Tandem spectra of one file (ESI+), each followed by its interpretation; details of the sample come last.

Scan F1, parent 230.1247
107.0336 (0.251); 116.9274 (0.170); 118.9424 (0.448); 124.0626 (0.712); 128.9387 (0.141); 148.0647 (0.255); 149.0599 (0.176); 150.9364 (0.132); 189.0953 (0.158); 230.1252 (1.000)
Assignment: No confident formula. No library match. Observed at 12.3 min.

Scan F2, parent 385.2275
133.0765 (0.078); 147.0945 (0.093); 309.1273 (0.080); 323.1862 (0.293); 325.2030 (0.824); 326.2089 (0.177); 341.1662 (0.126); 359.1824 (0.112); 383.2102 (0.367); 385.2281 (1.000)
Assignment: Small ions: 133.0765 C8H9N2+. No confident formula. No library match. Observed at 5.5 min.

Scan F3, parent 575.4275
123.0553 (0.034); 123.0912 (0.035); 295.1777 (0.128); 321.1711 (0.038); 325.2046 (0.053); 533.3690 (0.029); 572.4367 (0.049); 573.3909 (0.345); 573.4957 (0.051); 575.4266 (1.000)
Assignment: Small ions: 123.0912 C7H11N2+, 123.0553 C6H7N2O+. No confident formula. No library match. Observed at 9.7 min.

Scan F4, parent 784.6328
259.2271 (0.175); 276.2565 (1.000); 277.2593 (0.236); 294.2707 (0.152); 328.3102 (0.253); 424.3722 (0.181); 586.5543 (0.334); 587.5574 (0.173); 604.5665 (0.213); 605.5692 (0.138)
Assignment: Neutral losses: C6H12O6 to 604.5665. No confident formula. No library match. Observed at 10.5 min.

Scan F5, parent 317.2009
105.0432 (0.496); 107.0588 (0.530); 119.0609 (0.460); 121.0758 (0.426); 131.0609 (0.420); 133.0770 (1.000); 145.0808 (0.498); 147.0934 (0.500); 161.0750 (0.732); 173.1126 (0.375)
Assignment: Small ions: 131.0609 C8H7N2+, 121.0758 C7H9N2+, 119.0609 C7H7N2+. No confident formula. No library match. Observed at 12.3 min.

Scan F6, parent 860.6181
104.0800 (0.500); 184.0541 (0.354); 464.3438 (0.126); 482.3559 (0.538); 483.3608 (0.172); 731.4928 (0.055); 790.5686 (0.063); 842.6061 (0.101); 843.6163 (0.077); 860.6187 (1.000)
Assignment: Neutral losses: H2O to 842.6061. No confident formula. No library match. Observed at 8.5 min.

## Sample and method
Organism or sample type: Sarcophyton glaucum
Instrument: maXis
Preparation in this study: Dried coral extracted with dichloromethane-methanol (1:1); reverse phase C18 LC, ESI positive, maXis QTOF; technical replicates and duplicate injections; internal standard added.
This injection: latitude and longitude as deposited: 7.26 N, 134.52 E; extract: dichloromethane-methanol (1:1); method: C18 reverse phase, ESI positive, maXis; setting: Short Drop-Off, outer slope; strain: S. glaucum clade F; material: soft coral crude extract
Data set: Sarcophyton coral samples from Palau
Keywords: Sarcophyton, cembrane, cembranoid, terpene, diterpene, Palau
